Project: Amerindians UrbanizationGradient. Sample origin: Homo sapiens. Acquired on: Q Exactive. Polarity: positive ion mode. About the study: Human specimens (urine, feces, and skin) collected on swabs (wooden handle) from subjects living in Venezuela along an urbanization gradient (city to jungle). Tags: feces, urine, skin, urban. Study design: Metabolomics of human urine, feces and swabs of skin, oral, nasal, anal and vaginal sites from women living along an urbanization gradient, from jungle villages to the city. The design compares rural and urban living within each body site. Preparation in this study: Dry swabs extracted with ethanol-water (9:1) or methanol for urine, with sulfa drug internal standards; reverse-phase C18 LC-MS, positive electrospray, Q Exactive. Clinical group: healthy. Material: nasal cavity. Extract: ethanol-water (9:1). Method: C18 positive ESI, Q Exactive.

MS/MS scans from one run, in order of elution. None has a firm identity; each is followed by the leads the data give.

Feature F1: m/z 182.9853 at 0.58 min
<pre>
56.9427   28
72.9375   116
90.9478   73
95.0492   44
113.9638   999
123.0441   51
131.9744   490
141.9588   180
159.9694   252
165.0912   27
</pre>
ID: Likely inorganic or metal-containing ion. Confidence 0.80.

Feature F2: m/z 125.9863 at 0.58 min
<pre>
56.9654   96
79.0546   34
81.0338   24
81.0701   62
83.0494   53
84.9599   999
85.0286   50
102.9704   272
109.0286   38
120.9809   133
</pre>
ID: Probably not a sample metabolite as such: calcium adduct ion, CaC3H4NO2+. Confidence 0.65.

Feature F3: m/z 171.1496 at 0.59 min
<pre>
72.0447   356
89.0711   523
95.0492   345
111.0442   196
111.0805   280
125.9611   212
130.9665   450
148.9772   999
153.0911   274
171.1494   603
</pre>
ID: Ion formula probably C9H19N2O+. Some main peaks are unassigned, so the spectrum may be mixed.

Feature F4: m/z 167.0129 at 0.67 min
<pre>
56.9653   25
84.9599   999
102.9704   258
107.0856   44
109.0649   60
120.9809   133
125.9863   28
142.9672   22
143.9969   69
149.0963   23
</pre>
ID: Likely inorganic or metal-containing ion. Confidence 0.80.

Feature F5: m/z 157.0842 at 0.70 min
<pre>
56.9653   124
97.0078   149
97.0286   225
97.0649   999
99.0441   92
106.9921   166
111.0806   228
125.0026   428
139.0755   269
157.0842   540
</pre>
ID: Ion formula probably C6H14NaO3+. This scan alone may not settle the call.

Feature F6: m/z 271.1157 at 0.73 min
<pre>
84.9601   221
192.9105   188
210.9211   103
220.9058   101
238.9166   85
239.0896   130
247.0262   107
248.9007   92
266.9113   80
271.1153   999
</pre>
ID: Ion formula probably C11H20NaO6+. This scan alone may not settle the call.

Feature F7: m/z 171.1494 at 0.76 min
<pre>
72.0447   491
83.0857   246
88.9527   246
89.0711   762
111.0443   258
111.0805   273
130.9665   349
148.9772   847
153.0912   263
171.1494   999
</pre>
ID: Ion formula probably C9H19N2O+.

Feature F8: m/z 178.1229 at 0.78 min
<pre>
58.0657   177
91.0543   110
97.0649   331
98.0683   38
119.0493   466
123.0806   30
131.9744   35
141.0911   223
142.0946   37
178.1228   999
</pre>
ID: [M]+ of C11H16NO; best candidate, uncertain: trimethyl(phenacyl)azanium, C[N+](C)(C)CC(=O)c1ccccc1. Confidence 0.69.
Chance of each structure for C11H16NO [M]+: trimethyl(phenacyl)azanium, C[N+](C)(C)CC(=O)c1ccccc1: 0.69 | none of these: 0.31
Fragment ions: 178.1228: C11H16NO+ (precursor) | 119.0493: C8H7O+ | 97.0649: C6H9O+ | 91.0543: C7H7+ | 58.0657: C3H8N+
